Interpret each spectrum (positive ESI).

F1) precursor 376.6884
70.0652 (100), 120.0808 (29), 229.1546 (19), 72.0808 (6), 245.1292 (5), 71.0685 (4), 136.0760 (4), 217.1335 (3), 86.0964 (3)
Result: Low-mass fragments fit 120.0808 C8H10N+, 72.0808 C4H10N+, 70.0652 C4H8N+. Possible markers: 120.0808 (phenylalanine immonium), 70.0652 (proline immonium). Formula: undetermined. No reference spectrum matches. Observed at 262 s.

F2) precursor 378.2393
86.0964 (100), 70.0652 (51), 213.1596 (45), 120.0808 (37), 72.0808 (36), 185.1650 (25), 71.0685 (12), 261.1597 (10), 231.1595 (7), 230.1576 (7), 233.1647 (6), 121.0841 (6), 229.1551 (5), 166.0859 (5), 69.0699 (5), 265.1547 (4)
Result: Tentatively Leu-Val-Phe, CC(C)CC(N)C(=O)NC(C(=O)NC(Cc1ccccc1)C(=O)O)C(C)C or a related isomer (C20H31N3O4, [M+H]+). Likely class: Polypeptides. Observed at 261 s.
Annotated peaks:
  m/z 261.1597 C15H21N2O2+ (C5H11NO2 lost)
  m/z 233.1647 C14H21N2O+ (C6H11NO3 lost)
  m/z 231.1595 C12H23O4+ (C8H9N3 lost)
  m/z 229.1551 C11H21N2O3+ (C9H11NO lost)
  m/z 213.1596 C11H21N2O2+ (C9H11NO2 lost)
  m/z 185.1650 C10H21N2O+ (C10H11NO3 lost)
  m/z 166.0859 C9H12NO2+
  m/z 120.0808 C8H10N+
  m/z 86.0964 C5H12N+
  m/z 72.0808 C4H10N+
  m/z 70.0652 C4H8N+
  m/z 69.0699 C5H9+
Structure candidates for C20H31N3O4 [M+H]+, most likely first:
  Leu-Val-Phe, CC(C)CC(N)C(=O)NC(C(=O)NC(Cc1ccccc1)C(=O)O)C(C)C (18%)
  Ile-Val-Phe, CCC(C)C(N)C(=O)NC(C(=O)NC(Cc1ccccc1)C(=O)O)C(C)C (9%)
  Val-Ile-Phe, CCC(C)C(NC(=O)C(N)C(C)C)C(=O)NC(Cc1ccccc1)C(=O)O (3%)
  other (70%)

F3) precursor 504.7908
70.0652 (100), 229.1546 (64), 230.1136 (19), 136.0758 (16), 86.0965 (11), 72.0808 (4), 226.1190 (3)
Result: Low-mass fragments fit 136.0758 C8H10NO+, 86.0965 C5H12N+, 70.0652 C4H8N+. Possible markers: 136.0758 (tyrosine immonium), 70.0652 (proline immonium). Formula: undetermined. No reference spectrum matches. Observed at 265 s.

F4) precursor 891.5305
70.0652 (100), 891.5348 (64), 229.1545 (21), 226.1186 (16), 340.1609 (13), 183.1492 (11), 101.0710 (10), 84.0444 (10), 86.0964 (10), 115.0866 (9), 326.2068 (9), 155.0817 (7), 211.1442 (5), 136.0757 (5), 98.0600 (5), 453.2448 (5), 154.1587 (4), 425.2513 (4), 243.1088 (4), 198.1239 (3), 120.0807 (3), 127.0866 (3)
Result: Tentatively CCC(C)C(NC(=O)C(CC(N)=O)NC(=O)C(CCC(N)=O)NC(=O)C1CCCN1C(=O)C(N)CC(C)C)C(=O)N1CCCC1C(=O)N1CCCC1C(=O)NC(CC(C)C)C(=O)O or a related isomer (C42H70N10O11, [M+H]+). Observed at 272 s.
Annotated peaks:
  m/z 891.5348 C42H71N10O11+ precursor
  m/z 326.2068 C16H28N3O4+
  m/z 229.1545 C11H21N2O3+
  m/z 226.1186 C10H16N3O3+
  m/z 211.1442 C11H19N2O2+
  m/z 183.1492 C10H19N2O+
  m/z 155.0817 C7H11N2O2+
  m/z 154.1587 C10H20N+
  m/z 136.0757 C8H10NO+
  m/z 115.0866 C5H11N2O+
  m/z 101.0710 C4H9N2O+
  m/z 98.0600 C5H8NO+
  m/z 86.0964 C5H12N+
  m/z 84.0444 C4H6NO+
  m/z 70.0652 C4H8N+
Structure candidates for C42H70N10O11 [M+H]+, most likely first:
  CCC(C)C(NC(=O)C(CC(N)=O)NC(=O)C(CCC(N)=O)NC(=O)C1CCCN1C(=O)C(N)CC(C)C)C(=O)N1CCCC1C(=O)N1CCCC1C(=O)NC(CC(C)C)C(=O)O (35%)
  other (65%)

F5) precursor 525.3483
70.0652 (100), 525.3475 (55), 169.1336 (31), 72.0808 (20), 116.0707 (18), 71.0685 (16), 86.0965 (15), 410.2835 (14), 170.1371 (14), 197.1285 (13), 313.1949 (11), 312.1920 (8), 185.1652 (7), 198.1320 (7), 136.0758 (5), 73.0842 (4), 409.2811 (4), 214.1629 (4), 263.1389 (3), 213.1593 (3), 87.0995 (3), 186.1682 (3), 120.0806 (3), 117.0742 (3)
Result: Tentatively CC(C)CC(NC(=O)C(N)C(C)C)C(=O)N1CCCC1C(=O)NC(C(=O)N1CCCC1C(=O)O)C(C)C or a related isomer (C26H45N5O6, [M+H]+). Likely class: Polypeptides. The selected precursor is its M+1 isotope peak. Observed at 261 s.

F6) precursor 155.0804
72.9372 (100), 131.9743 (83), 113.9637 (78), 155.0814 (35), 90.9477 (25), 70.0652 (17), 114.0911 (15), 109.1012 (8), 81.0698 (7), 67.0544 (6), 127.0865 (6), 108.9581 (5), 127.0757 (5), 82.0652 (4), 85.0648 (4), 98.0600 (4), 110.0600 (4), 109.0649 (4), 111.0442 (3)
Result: Low-mass fragments fit 127.0865 C6H11N2O+, 127.0757 C7H11O2+, 81.0698 C6H9+, 70.0652 C4H8N+, 67.0544 C5H7+. Possible markers: 70.0652 (proline immonium). Formula: undetermined. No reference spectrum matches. Observed at 277 s.

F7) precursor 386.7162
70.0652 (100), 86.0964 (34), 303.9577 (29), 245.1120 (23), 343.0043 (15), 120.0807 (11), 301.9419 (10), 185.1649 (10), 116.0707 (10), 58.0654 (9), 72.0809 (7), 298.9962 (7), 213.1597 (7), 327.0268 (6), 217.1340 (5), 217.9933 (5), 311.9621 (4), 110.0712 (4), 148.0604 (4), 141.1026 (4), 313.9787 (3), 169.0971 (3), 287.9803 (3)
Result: Low-mass fragments fit 120.0807 C8H10N+, 116.0707 C5H10NO2+, 86.0964 C5H12N+, 72.0809 C4H10N+, 70.0652 C4H8N+, 58.0654 C3H8N+. Possible markers: 86.0964 (leucine or isoleucine immonium), 70.0652 (proline immonium). Formula: undetermined. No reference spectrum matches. Observed at 266 s.

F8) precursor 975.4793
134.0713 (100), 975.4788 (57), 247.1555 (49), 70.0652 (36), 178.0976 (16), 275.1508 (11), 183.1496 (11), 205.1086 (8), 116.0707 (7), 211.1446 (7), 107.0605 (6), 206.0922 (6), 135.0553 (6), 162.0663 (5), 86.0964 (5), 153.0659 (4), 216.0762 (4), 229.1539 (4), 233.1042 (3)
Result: Low-mass fragments fit 134.0713 C7H8N3+, 116.0707 C5H10NO2+, 107.0605 C6H7N2+, 86.0964 C5H12N+, 70.0652 C4H8N+. Possible markers: 70.0652 (proline immonium). Formula: undetermined. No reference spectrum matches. Observed at 277 s.

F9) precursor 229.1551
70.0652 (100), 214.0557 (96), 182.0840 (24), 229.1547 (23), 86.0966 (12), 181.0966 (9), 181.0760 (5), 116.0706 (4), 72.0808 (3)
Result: Tentative composition C11H21N2O3+. Possibly formed in the source. Observed at 279 s.

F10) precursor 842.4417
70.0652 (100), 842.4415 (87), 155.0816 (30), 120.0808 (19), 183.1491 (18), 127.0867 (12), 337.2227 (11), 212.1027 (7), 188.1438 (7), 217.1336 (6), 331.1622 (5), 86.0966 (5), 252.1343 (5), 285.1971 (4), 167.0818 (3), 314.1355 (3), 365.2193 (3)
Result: Low-mass fragments fit 155.0816 C7H11N2O2+, 127.0867 C6H11N2O+, 120.0808 C8H10N+, 70.0652 C4H8N+. Possible markers: 120.0808 (phenylalanine immonium), 70.0652 (proline immonium). Formula: undetermined. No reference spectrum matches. Observed at 257 s.

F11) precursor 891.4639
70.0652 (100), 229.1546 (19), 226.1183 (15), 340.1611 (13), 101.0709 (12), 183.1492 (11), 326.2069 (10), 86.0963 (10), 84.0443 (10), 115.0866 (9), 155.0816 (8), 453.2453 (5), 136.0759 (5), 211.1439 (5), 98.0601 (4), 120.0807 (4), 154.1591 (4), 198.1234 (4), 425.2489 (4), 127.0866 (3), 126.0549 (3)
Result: Low-mass fragments fit 155.0816 C7H11N2O2+, 115.0866 C5H11N2O+, 101.0709 C4H9N2O+, 86.0963 C5H12N+, 84.0443 C4H6NO+, 70.0652 C4H8N+. Possible markers: 70.0652 (proline immonium). Formula: undetermined. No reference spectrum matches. Observed at 273 s.

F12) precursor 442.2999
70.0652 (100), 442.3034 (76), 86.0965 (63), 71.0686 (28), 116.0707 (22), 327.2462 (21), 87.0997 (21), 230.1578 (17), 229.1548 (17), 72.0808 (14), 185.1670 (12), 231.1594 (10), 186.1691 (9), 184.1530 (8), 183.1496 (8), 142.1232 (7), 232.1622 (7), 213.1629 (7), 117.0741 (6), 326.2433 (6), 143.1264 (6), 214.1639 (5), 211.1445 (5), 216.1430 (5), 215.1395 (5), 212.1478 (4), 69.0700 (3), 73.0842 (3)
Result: Low-mass fragments fit 142.1232 C8H16NO+, 116.0707 C5H10NO2+, 86.0965 C5H12N+, 72.0808 C4H10N+, 70.0652 C4H8N+. Possible markers: 86.0965 (leucine or isoleucine immonium), 70.0652 (proline immonium). Candidate ion formulas, none certain: C24H44NO4S+ (46% of fragment height). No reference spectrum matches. Observed at 266 s.

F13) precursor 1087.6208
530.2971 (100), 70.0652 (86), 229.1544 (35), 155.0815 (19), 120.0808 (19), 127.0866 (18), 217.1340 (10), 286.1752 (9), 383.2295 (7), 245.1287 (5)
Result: The ion is C56H83N10O12+. Observed at 267 s.
Annotated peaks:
  m/z 245.1287 C14H17N2O2+
  m/z 229.1544 C11H21N2O3+
  m/z 217.1340 C13H17N2O+
  m/z 155.0815 C7H11N2O2+
  m/z 127.0866 C6H11N2O+
  m/z 120.0808 C8H10N+
  m/z 70.0652 C4H8N+

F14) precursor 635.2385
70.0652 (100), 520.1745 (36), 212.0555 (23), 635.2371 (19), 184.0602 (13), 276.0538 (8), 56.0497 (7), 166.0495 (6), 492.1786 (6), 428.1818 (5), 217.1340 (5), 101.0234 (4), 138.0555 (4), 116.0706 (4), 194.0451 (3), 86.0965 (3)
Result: C29H39N4O10S+; most likely C29H38N4O10S as [M+H]+. No structure assigned. Observed at 269 s.
Annotated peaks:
  m/z 635.2371 C29H39N4O10S+ precursor
  m/z 520.1745 C24H30N3O8S+ (C5H9NO2 lost)
  m/z 492.1786 C23H30N3O7S+ (C6H9NO3 lost)
  m/z 428.1818 C22H26N3O6+
  m/z 276.0538 C10H14NO6S+
  m/z 217.1340 C13H17N2O+
  m/z 212.0555 C9H10NO5+
  m/z 184.0602 C8H10NO4+
  m/z 166.0495 C8H8NO3+
  m/z 101.0234 C4H5O3+
  m/z 70.0652 C4H8N+
  m/z 56.0497 C3H6N+

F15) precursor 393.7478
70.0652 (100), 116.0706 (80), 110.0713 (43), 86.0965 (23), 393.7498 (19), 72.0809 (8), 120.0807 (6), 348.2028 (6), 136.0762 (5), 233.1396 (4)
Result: Low-mass fragments fit 136.0762 C8H10NO+, 120.0807 C8H10N+, 116.0706 C5H10NO2+, 110.0713 C5H8N3+, 86.0965 C5H12N+, 72.0809 C4H10N+, 70.0652 C4H8N+. Possible markers: 110.0713 (histidine immonium), 86.0965 (leucine or isoleucine immonium), 70.0652 (proline immonium). Formula: undetermined. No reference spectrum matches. Observed at 278 s.

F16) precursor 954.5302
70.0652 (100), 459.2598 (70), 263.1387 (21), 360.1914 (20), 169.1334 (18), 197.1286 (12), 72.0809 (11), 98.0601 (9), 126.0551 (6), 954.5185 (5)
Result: Low-mass fragments fit 169.1334 C9H17N2O+, 126.0551 C6H8NO2+, 98.0601 C5H8NO+, 72.0809 C4H10N+, 70.0652 C4H8N+. Possible markers: 70.0652 (proline immonium). Formula: undetermined. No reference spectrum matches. Observed at 255 s.

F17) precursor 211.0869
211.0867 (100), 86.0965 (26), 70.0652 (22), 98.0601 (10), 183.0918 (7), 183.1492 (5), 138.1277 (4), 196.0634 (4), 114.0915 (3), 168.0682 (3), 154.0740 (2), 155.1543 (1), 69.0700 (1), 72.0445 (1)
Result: The ion is C13H11N2O+. Observed at 256 s.

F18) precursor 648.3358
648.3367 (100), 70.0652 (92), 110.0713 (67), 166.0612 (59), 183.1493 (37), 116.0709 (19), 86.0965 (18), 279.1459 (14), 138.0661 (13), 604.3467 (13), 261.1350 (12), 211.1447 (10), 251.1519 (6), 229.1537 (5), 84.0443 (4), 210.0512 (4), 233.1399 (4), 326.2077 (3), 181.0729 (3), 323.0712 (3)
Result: Precursor loses CO2 to 604.3467. Low-mass fragments fit 138.0661 C6H8N3O+, 116.0709 C5H10NO2+, 110.0713 C5H8N3+, 86.0965 C5H12N+, 70.0652 C4H8N+. Possible markers: 110.0713 (histidine immonium), 86.0965 (leucine or isoleucine immonium), 70.0652 (proline immonium). Formula: undetermined. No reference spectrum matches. Observed at 276 s.

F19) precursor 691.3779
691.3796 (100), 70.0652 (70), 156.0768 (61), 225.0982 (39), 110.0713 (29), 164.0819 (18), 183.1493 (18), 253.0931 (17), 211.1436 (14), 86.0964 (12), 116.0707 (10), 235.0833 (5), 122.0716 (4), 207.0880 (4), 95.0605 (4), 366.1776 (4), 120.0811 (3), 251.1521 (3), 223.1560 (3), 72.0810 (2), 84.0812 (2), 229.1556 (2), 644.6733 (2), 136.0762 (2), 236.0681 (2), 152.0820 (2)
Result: C32H51N8O9+; most likely C32H50N8O9 as [M+H]+. No structure assigned. Likely class: Polypeptides. Observed at 261 s.
Annotated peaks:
  m/z 691.3796 C32H51N8O9+ precursor
  m/z 366.1776 C16H24N5O5+
  m/z 253.0931 C10H13N4O4+
  m/z 235.0833 C10H11N4O3+
  m/z 225.0982 C9H13N4O3+
  m/z 223.1560 C11H19N4O+
  m/z 211.1436 C11H19N2O2+
  m/z 207.0880 C9H11N4O2+
  m/z 183.1493 C10H19N2O+
  m/z 164.0819 C8H10N3O+
  m/z 156.0768 C6H10N3O2+
  m/z 122.0716 C6H8N3+
  m/z 120.0811 C8H10N+
  m/z 116.0707 C5H10NO2+
  m/z 110.0713 C5H8N3+
  m/z 95.0605 C5H7N2+
  m/z 86.0964 C5H12N+
  m/z 70.0652 C4H8N+

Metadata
Organism or sample type: Pseudomonas aeruginosa
Instrument: Q Exactive
Study design: Eight clinical Pseudomonas aeruginosa isolates from cystic fibrosis patients were cultured in LB and extracted with three solvent methods to profile specialized metabolites such as quinolones, rhamnolipids, phenazines and pyochelins. Extraction solvent effects on metabolite diversity were compared.
Medium: Lysogeny Broth (LB)
Material: culture
Strain: isolate VVP3
Extract: ethanol
Health: cystic fibrosis clinical isolate
Study: P aeruginosa specialized metabolome
MassIVE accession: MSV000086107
